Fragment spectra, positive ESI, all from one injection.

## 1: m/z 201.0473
201.0480;999 C13H10Cl+ precursor|165.0704;590 C13H9+ (HCl lost)|166.0778;547 C13H10+•|167.0800;102|145.0639;41|141.0768;36|163.0557;31|84.9900;23|163.0332;20|164.1616;17|193.0798;16|180.0243;16|183.1470;16|199.0391;15|184.0477;14|117.0674;14|164.0645;14|158.9589;13
Call: [M+H-H2O]+ of C13H11ClO; best candidate, uncertain: 4-Chlorobenzhydrol, OC(c1ccccc1)c1ccc(Cl)cc1. Likely class: Benzene and substituted derivatives. This scan alone may not settle the call. (p = 0.50). Retention time: 4.5 min.
Possible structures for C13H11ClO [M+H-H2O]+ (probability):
4-Chlorobenzhydrol, OC(c1ccccc1)c1ccc(Cl)cc1, p=50%
not listed, p=50%

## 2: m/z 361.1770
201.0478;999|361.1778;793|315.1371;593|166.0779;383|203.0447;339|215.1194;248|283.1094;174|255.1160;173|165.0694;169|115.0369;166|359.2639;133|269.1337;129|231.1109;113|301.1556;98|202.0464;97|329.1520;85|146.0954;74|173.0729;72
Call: Best ion formula, uncertain: C19H25N2O5+. This scan alone may not settle the call. Retention time: 4.5 min.

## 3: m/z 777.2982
475.1723;999|299.1398;960 C17H19N2O3+|476.1744;337|457.1591;232 C18H25N4O10+|477.1870;166|300.1448;161|693.9894;152|241.1331;149 C12H19NO4+•|281.1357;139|478.1895;114 C27H28NO7+|301.1588;110|303.1322;106 C11H19N4O6+|569.2498;91|227.1156;88 C9H15N4O3+|285.1250;88 C16H17N2O3+|458.1635;86|759.2865;80 C39H43N4O12+ (H2O lost)|736.0402;74
Call: Best ion formula, uncertain: C39H45N4O13+. (p = 0.73). Retention time: 4.5 min.

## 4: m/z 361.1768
361.1800;999 C19H25N2O5+ precursor|215.1176;469 C13H15N2O+|115.0397;392 C5H7O3+|329.1537;212|216.1190;182|255.1108;154 C12H17NO5+•|269.1240;118|201.0461;113|203.0432;100|283.1060;91|315.1357;89 C17H19N2O4+ (C2H6O lost)|293.1380;87 C16H21O5+ (C3H4N2 lost)|202.0855;85|182.0869;82|231.1112;81|301.1560;81 C17H21N2O3+ (C2H4O2 lost)|173.1058;72|166.0778;67 C13H10+•
Call: C19H25N2O5+; most likely C19H24N2O5 as [M+H]+. No structure assigned. This scan alone may not settle the call. (p = 0.86). Retention time: 4.5 min.

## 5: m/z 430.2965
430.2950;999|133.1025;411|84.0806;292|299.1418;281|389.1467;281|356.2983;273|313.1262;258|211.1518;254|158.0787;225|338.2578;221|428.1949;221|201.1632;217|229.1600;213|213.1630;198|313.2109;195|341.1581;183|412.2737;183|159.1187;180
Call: Best ion formula, uncertain: C26H40NO4+. Much of the strong signal is not assigned to this ion. Retention time: 4.6 min.

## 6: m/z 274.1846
257.1588;999 C14H25O2S+ (NH3 lost)|229.1275;391 C12H21O2S+ (C2H7N lost)|274.1813;382|258.1574;276|83.0852;251 C6H11+|169.1057;221 C10H17S+|135.1193;182|229.1804;134|161.1311;120|250.9334;120|185.9882;115|269.0279;113|111.1154;104|198.9664;101|107.0858;97 C8H11+|170.0610;97|179.0658;97|252.1298;97
Call: Best ion formula, uncertain: C14H28NO2S+. (p = 0.83). Retention time: 4.6 min.

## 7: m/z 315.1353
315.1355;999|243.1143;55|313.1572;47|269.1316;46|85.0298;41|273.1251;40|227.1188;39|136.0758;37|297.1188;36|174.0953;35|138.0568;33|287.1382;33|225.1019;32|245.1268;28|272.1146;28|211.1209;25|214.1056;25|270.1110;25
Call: C17H19N2O4+; most likely C17H18N2O4 as [M+H]+. No structure assigned. Retention time: 4.6 min.

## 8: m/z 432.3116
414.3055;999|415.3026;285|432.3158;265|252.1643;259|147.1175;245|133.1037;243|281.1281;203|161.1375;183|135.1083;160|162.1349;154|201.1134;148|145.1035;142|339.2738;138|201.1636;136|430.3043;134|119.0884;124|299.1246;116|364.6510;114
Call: Best ion formula, uncertain: C26H42NO4+. Much of the strong signal is not assigned to this ion. Retention time: 4.7 min.

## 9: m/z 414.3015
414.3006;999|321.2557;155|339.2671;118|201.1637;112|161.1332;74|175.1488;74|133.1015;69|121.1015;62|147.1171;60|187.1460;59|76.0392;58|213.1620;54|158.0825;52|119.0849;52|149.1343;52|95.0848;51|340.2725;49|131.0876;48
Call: Composition C26H40NO3+; not identified further. May be an in-source fragment. Retention time: 4.7 min.

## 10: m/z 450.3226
414.3021;999 C26H40NO3+ (2 H2O lost)|327.1750;302|415.3044;300|432.3133;273 C26H42NO4+ (H2O lost)|339.2711;194 C24H35O+|159.1187;136|433.3209;116 C26H43NO4+•|201.1632;106|321.2554;95|328.1774;91|162.1377;85|416.3061;82|450.3211;76 C26H44NO5+ precursor|448.3053;76|158.0801;67|121.1008;62 C9H13+|215.1796;61 C16H23+|241.1358;55
Call: [M+H]+ of C26H43NO5; probably glycodeoxycholic acid, CC(CCC(=O)NCC(=O)O)C1CCC2C3CCC4CC(O)CCC4(C)C3CC(O)C12C or a near isomer. Likely class: Steroids and steroid derivatives. This scan alone may not settle the call. (p = 0.72). Retention time: 4.7 min.
Possible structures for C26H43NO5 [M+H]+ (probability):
glycodeoxycholic acid, CC(CCC(=O)NCC(=O)O)C1CCC2C3CCC4CC(O)CCC4(C)C3CC(O)C12C, p=32%
Glycohyodeoxycholic acid, CC(CCC(=O)NCC(=O)O)C1CCC2C3CC(O)C4CC(O)CCC4(C)C3CCC12C, p=3%
not listed, p=65%

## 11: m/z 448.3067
412.2873;999 C26H38NO3+ (2 H2O lost)|430.2988;426 C26H40NO4+ (H2O lost)|413.2890;337|337.2555;306 C24H33O+|414.3012;219|448.3098;159 C26H42NO5+ precursor|431.3048;142|319.2447;131 C24H31+|227.1450;121 C16H19O+|432.3092;113|209.1335;111 C16H17+|158.0828;98 C7H12NO3+|185.1335;77 C14H17+|159.1183;76 C12H15+|338.2565;73|227.1812;60 C17H23+|225.1635;59 C17H21+|320.2458;57
Call: [M+H-H2O]+ of C26H43NO6; best candidate, uncertain: glycocholic acid, CC(CCC(=O)NCC(=O)O)C1CCC2C3C(O)CC4CC(O)CCC4(C)C3CC(O)C12C. Likely class: Steroids and steroid derivatives. (p = 0.52). Retention time: 4.8 min.
Possible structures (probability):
glycocholic acid, CC(CCC(=O)NCC(=O)O)C1CCC2C3C(O)CC4CC(O)CCC4(C)C3CC(O)C12C as [M+H-H2O]+, p=52%
7-oxo-glycolithocholate, CC(CCC(=O)NCC(=O)O)C1CCC2C3C(=O)CC4CC(O)CCC4(C)C3CCC12C as [M+H]+, p=7%
not listed, p=41%

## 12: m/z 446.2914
428.2805;999 C26H38NO4+ (H2O lost)|446.2918;618 C26H40NO5+ precursor|430.2953;395|412.2824;297|429.2833;286|353.2471;263 C24H33O2+ (C2H7NO3 lost)|335.2372;195 C24H31O+|410.2702;192 C26H36NO3+ (2 H2O lost)|337.2543;113 C24H33O+|147.1176;93 C11H15+|76.0395;86 C2H6NO2+|159.1189;86|431.3015;79|157.1017;78 C12H13+|133.1012;75 C10H13+|163.1140;73|287.1425;72|213.1639;72 C16H21+
Call: Best ion formula, uncertain: C26H40NO5+. (p = 0.78). Retention time: 4.9 min.

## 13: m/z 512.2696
414.3029;999 C26H40NO3+ (H2O4S lost)|76.0399;798 C2H6NO2+|512.2701;722 C26H42NO7S+ precursor|339.2692;462 C24H35O+|133.1021;439 C10H13+|299.1410;315|159.1182;311 C12H15+|415.3042;288|227.1210;275|287.1369;218|199.1513;216 C12H23S+|419.2205;208|321.2596;206 C24H33+|265.1993;180 C17H29S+|227.1786;172|270.1130;162 C16H16NO3+|271.1444;162 C13H21NO5+•|131.0844;160
Call: Best ion formula, uncertain: C26H42NO7S+. Likely class: Steroids and steroid derivatives. (p = 0.90). Retention time: 5.0 min.
Possible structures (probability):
CC(CCC(=O)NCC(=O)O)C1CCC2C3C(O)CC4CC(OS(=O)(=O)O)CCC4(C)C3CCC12C as [M+H-H2O]+, p=14%
CC(CCC(=O)NCC(=O)O)C1CCC2C3CC=C4CC(OS(=O)(=O)O)CCC4(C)C3CCC12C as [M+H]+, p=14%
glycodeoxycholic acid 3-sulfate, CC(CCC(=O)NCC(=O)O)C1CCC2C3CCC4CC(OS(=O)(=O)O)CCC4(C)C3CC(O)C12C as [M+H-H2O]+, p=3%
not listed, p=69%

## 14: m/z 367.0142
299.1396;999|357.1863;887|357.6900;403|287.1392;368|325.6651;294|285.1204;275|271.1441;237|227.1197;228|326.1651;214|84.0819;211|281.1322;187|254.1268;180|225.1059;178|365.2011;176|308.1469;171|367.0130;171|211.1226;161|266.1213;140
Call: Low-mass fragments fit 84.0819 C5H10N+. Commonly read as 84.0819 (lysine or pipecolate immonium), though other structures fit. Retention time: 5.0 min.

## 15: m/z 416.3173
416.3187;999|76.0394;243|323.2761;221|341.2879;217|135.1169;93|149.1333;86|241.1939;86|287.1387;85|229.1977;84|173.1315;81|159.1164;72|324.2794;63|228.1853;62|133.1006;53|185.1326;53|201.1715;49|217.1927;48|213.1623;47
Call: Composition C26H42NO3+; not identified further. Retention time: 5.3 min.

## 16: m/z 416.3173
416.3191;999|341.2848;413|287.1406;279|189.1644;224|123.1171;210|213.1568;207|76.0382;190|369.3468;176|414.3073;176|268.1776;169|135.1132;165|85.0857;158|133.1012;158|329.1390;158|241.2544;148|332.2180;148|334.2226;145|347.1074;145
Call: Composition C26H42NO3+; not identified further. Much of the strong signal is not assigned to this ion. Retention time: 5.4 min.

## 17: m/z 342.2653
342.2660;999 C19H36NO4+ precursor|85.0286;353 C4H5O2+|283.1891;60|240.2311;37|144.1028;36 C7H14NO2+|181.1613;23|163.1513;16|95.0850;13|81.0699;13|97.0659;11|135.1160;11|284.1979;11|83.0848;6|121.0942;6|314.7990;6|164.1517;6|151.1155;5|157.0478;5
Call: Composition C19H36NO4+; not identified further. This scan alone may not settle the call. (p = 0.97). Retention time: 5.4 min.

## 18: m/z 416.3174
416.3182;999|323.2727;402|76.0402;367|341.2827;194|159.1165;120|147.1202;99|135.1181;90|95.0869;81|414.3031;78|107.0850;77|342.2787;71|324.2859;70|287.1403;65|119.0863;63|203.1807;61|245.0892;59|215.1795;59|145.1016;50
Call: Composition C26H42NO3+; not identified further. Retention time: 5.4 min.

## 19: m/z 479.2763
123.0562;999 C6H7N2O+|347.2345;674 C20H31N2O3+|479.2742;433 C25H39N2O7+ precursor|286.2183;361 C19H28NO+|255.0976;324 C11H15N2O5+|304.2276;309 C19H30NO2+|330.2080;247 C20H28NO3+|462.2530;212 C25H36NO7+ (NH3 lost)|302.2121;190 C19H28NO2+|414.2976;159|124.0598;152|348.2368;124|422.2211;117 C22H32NO7+ (C3H7N lost)|284.2061;100|241.1966;87 C18H25+|434.2694;86|207.0831;77|256.1060;74
Call: Best ion formula, uncertain: C25H39N2O7+. (p = 0.59). Retention time: 5.5 min.

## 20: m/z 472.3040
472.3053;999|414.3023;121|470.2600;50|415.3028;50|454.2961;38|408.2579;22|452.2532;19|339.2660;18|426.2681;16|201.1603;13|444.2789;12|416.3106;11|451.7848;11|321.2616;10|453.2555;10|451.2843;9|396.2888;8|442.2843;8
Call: C26H43NNaO5+; most likely C26H43NO5 as [M+Na]+. No structure assigned. Retention time: 5.5 min.

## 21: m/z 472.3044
472.3040;999 C26H43NNaO5+ precursor|414.3001;111|415.3058;64 C24H42NNaO3+•|470.2577;45|470.2902;41|454.2935;27 C26H41NNaO4+ (H2O lost)|452.2466;20|201.1638;18 C15H21+|408.2553;18|426.2688;16|451.7924;16|397.2763;15 C26H37O3+ (H6NNaO2 lost)|339.2696;13|453.2530;12|416.3072;12|98.0212;11 C2H5NNaO2+|444.2818;11|133.0987;10
Call: C26H43NNaO5+; most likely C26H43NO5 as [M+Na]+. No structure assigned. Likely class: Steroids and steroid derivatives. (p = 0.87). Retention time: 5.6 min.
Possible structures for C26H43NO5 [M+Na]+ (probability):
Glycohyodeoxycholic acid, CC(CCC(=O)NCC(=O)O)C1CCC2C3CC(O)C4CC(O)CCC4(C)C3CCC12C, p=19%
not listed, p=81%

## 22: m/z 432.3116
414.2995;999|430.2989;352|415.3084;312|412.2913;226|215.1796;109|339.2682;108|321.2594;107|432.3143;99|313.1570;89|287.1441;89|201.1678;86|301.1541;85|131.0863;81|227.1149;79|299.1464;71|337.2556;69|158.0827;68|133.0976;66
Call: Composition C26H42NO4+; not identified further. Retention time: 5.6 min.

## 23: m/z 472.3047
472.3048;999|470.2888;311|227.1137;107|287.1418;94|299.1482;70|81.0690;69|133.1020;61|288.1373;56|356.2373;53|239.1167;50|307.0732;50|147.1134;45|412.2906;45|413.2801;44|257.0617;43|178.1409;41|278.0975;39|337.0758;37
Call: Best ion formula, uncertain: C26H43NNaO5+. This scan alone may not settle the call. Retention time: 5.6 min.

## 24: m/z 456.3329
456.3354;999 C25H46NO6+ precursor|149.0234;497 C8H5O3+|85.0294;180 C4H5O2+|299.1369;94|315.1667;67|437.1869;65|325.0542;61|159.0365;60|315.1303;58|281.1329;57|119.0876;55|184.1048;55|379.2493;52 C22H35O5+ (C3H11NO lost)|346.1659;51|287.1435;50|219.1438;46|167.0358;46 C8H7O4+|282.0964;44
Call: Best ion formula, uncertain: C25H46NO6+. (p = 0.61). Retention time: 5.7 min.

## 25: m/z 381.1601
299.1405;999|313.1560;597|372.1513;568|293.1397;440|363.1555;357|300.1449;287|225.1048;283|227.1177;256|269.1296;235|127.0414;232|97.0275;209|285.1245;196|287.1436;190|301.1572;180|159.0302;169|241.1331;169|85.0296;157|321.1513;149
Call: Low-mass fragments fit 85.0296 C4H5O2+. Retention time: 5.8 min.

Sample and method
Source: Homo sapiens
Instrument: maXis 4G
Preparation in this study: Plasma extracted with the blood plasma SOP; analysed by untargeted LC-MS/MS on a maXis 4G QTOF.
Material: blood plasma
Clinical group: liver cirrhosis
Data set: Nobel twin study blood plasma
